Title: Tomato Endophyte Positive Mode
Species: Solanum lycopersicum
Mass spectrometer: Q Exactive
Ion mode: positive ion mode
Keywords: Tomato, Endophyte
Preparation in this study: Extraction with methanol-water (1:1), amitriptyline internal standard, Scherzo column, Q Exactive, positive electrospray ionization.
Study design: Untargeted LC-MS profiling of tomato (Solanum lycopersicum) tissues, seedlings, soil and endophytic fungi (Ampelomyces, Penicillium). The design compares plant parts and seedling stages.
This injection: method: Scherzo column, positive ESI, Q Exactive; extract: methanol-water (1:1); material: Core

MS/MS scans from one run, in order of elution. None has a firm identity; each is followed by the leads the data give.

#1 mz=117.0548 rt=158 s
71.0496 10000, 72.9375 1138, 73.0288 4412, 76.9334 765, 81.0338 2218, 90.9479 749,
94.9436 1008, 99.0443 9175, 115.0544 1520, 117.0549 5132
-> Ion C5H9O3+, likely [M+H]+ of C5H8O3; structure open. (p = 0.73).
Peaks:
71.0496 C4H7O+ (loss of CH2O2)
73.0288 C3H5O2+ (loss of C2H4O)
81.0338 C5H5O+ (loss of 2 H2O)
99.0443 C5H7O2+ (loss of H2O)
117.0549 precursor

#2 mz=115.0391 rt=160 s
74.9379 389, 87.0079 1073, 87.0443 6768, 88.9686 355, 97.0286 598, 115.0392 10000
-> Ion C5H7O3+, likely [M+H]+ of C5H6O3; structure open. (p = 0.89).
Ranked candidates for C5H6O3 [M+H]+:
2,3-dihydro-1,4-dioxepin-5-one, O=C1C=COCCO1 10%
2H-pyran-4,5-diol, OC1=CCOC=C1O 3%
none of these 87%
Peaks:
87.0079 C3H3O3+ (loss of C2H4)
87.0443 C4H7O2+ (loss of CO)
97.0286 C5H5O2+ (loss of H2O)
115.0392 precursor

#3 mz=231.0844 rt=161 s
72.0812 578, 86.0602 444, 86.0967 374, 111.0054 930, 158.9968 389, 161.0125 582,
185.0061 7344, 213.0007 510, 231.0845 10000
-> Ion formula probably C8H16NaO6+. This spectrum alone may not be enough to confirm it.

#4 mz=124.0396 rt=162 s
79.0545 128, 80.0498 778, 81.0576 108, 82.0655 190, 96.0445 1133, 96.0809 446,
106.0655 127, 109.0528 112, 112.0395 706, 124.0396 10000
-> Ion formula probably C6H6NO2+. Possibly formed in the source. (p = 0.80).
Peaks:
80.0498 C5H6N+ (loss of CO2)
96.0445 C5H6NO+ (loss of CO)
124.0396 precursor

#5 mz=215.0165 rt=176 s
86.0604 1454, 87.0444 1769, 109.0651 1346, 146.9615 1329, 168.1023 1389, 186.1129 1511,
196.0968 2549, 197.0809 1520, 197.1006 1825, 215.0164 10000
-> Likely inorganic or metal-containing ion. A better scan would help confirm this. (p = 0.78)

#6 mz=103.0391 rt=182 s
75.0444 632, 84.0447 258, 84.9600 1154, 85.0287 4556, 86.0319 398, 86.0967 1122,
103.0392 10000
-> Neutral losses: H2O to 85.0287, CO to 75.0444. Low-mass fragments fit 85.0287 C4H5O2+, 75.0444 C3H7O2+. Formula: undetermined. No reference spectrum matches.

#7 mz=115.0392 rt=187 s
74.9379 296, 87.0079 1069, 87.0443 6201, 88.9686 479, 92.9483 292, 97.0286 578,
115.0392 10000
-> Ion C5H7O3+, likely [M+H]+ of C5H6O3; structure open. (p = 0.89).
Ranked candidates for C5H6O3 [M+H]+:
2,3-dihydro-1,4-dioxepin-5-one, O=C1C=COCCO1 10%
2H-pyran-4,5-diol, OC1=CCOC=C1O 3%
none of these 87%
Peaks:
87.0079 C3H3O3+ (loss of C2H4)
87.0443 C4H7O2+ (loss of CO)
97.0286 C5H5O2+ (loss of H2O)
115.0392 precursor

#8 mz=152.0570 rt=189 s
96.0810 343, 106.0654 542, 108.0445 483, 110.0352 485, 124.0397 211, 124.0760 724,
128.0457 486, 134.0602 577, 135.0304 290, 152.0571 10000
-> Composition C5H6N5O+; not identified further.

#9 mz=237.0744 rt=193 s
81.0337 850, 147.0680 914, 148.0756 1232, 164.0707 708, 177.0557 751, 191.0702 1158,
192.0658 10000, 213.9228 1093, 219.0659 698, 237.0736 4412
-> Neutral losses: CH2O2 to 191.0702. Low-mass fragments fit 81.0337 C5H5O+. Tentative formulas, best first: C6H14N4O4P+ 0.29. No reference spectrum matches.

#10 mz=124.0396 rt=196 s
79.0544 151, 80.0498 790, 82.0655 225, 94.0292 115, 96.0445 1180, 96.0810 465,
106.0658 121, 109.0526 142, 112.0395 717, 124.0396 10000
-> Ion C6H6NO2+, likely [M+H]+ of C6H5NO2; structure open. (p = 0.77).
Peaks:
80.0498 C5H6N+ (loss of CO2)
94.0292 C5H4NO+ (loss of CH2O)
96.0445 C5H6NO+ (loss of CO)
124.0396 precursor

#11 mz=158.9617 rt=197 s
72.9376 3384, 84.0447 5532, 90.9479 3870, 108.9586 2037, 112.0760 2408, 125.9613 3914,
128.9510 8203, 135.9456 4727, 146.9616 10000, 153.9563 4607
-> Likely inorganic or metal-containing ion. (p = 0.80)

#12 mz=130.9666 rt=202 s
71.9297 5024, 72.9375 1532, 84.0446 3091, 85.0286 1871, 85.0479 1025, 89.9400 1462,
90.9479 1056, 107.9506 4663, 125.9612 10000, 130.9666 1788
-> Likely inorganic or metal-containing ion. (p = 0.80)

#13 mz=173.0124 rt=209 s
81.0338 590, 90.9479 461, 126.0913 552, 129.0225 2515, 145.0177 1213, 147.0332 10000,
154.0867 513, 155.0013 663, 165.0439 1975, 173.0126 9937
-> Likely calcium adduct ion: CaC5H9O4+. (p = 0.59)

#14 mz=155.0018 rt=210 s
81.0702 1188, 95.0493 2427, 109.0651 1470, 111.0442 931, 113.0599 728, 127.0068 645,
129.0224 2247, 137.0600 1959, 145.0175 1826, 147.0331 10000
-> Formula: undetermined. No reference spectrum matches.

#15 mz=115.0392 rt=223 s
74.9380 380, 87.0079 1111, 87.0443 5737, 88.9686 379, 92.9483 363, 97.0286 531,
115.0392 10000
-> Composition C5H7O3+; not identified further. A better scan would help confirm this. (p = 0.95).
Peaks:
87.0079 C3H3O3+ (loss of C2H4)
87.0443 C4H7O2+ (loss of CO)
97.0286 C5H5O2+ (loss of H2O)
115.0392 precursor

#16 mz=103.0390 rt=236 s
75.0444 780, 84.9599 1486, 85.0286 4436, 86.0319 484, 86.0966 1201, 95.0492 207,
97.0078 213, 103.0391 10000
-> Neutral losses: H2O to 85.0286, CO to 75.0444. Low-mass fragments fit 85.0286 C4H5O2+, 75.0444 C3H7O2+. Formula: undetermined. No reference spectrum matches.

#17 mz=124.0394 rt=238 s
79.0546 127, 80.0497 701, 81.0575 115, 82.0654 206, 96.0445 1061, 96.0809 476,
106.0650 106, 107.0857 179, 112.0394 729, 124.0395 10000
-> Ion formula probably C6H6NO2+. This spectrum alone may not be enough to confirm it. (p = 0.66).
Ranked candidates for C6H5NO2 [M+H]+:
nicotinic acid, O=C(O)c1cccnc1 30%
none of these 70%
Peaks:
80.0497 C5H6N+ (loss of CO2)
96.0445 C5H6NO+ (loss of CO)
124.0395 precursor

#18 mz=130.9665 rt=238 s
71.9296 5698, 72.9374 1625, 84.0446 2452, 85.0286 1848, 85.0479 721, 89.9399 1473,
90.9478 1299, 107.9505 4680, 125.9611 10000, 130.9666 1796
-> Likely inorganic or metal-containing ion. (p = 0.80)

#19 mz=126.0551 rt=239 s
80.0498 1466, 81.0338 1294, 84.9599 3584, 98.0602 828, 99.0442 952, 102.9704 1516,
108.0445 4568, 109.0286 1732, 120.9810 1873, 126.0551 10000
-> Ion C6H8NO2+, likely [M+H]+ of C6H7NO2; structure open. (p = 0.70).
Ranked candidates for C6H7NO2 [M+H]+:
4-Aminocatechol, Nc1ccc(O)c(O)c1 19%
aminohydroquinone, Nc1cc(O)ccc1O 5%
none of these 76%
Peaks:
80.0498 C5H6N+ (loss of CH2O2)
81.0338 C5H5O+ (loss of CH3NO)
98.0602 C5H8NO+ (loss of CO)
99.0442 C5H7O2+ (loss of HCN)
108.0445 C6H6NO+ (loss of H2O)
109.0286 C6H5O2+ (loss of NH3)
126.0551 precursor

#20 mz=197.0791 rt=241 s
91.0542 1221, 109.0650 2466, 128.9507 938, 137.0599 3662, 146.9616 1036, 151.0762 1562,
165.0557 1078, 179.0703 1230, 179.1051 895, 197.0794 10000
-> Ion formula probably C8H14NaO4+. A better scan would help confirm this. (p = 0.74).
Peaks:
91.0542 C7H7+ (loss of CH7NaO4)
109.0650 C7H9O+ (loss of CH5NaO3)
137.0599 C8H9O2+ (loss of H5NaO2)
197.0794 precursor

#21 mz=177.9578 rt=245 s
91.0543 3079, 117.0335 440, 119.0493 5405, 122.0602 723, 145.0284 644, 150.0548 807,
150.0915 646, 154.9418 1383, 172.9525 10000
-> Formula: undetermined. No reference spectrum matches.

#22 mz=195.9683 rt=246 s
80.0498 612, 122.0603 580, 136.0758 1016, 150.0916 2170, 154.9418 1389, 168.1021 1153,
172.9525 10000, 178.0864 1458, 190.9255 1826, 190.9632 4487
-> Likely inorganic or metal-containing ion. A better scan would help confirm this. (p = 0.78)

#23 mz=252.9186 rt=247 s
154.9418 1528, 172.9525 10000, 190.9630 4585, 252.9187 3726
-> Likely inorganic or metal-containing ion. (p = 0.80)

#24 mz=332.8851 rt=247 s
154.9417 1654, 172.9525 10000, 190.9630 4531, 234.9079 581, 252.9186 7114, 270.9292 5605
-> Likely inorganic or metal-containing ion. (p = 0.80)

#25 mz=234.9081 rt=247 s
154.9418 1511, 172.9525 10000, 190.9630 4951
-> Likely inorganic or metal-containing ion. (p = 0.80)

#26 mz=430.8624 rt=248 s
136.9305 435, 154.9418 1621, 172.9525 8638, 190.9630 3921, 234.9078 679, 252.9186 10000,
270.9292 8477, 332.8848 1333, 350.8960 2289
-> Likely inorganic or metal-containing ion. (p = 0.80)

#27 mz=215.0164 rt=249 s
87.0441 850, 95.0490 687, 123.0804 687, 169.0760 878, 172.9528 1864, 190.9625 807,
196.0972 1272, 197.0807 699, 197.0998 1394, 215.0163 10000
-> Likely inorganic or metal-containing ion. A better scan would help confirm this. (p = 0.78)

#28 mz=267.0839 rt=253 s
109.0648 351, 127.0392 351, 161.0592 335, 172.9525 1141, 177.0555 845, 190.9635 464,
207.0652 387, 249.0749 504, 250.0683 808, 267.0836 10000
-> Low-mass fragments fit 127.0392 C6H7O3+. Formula: undetermined. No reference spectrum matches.

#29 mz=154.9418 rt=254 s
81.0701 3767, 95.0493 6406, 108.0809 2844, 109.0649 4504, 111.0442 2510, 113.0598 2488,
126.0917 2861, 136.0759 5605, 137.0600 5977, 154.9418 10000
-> Formula: undetermined. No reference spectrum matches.

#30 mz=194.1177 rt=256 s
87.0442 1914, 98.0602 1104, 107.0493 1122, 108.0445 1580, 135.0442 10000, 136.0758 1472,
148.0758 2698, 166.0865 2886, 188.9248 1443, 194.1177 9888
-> Ion C11H16NO2+, likely [M+H]+ of C11H15NO2; structure open. (p = 0.85).
Ranked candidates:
isoproterenol, CC(C)NCC(O)c1ccc(O)c(O)c1 as [M+H-H2O]+ 5%
2-phenyl-2-(propylamino)acetic acid, CCCNC(C(=O)O)c1ccccc1 as [M+H]+ 5%
2-phenyl-2-(propan-2-ylamino)acetic acid, CC(C)NC(C(=O)O)c1ccccc1 as [M+H]+ 3%
none of these 87%
Peaks:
87.0442 C4H7O2+ (loss of C7H9N)
98.0602 C5H8NO+ (loss of C6H8O)
107.0493 C7H7O+ (loss of C4H9NO)
108.0445 C6H6NO+ (loss of C5H10O)
135.0442 C8H7O2+ (loss of C3H9N)
136.0758 C8H10NO+ (loss of C3H6O)
148.0758 C9H10NO+ (loss of C2H6O)
166.0865 C9H12NO2+ (loss of C2H4)
194.1177 precursor
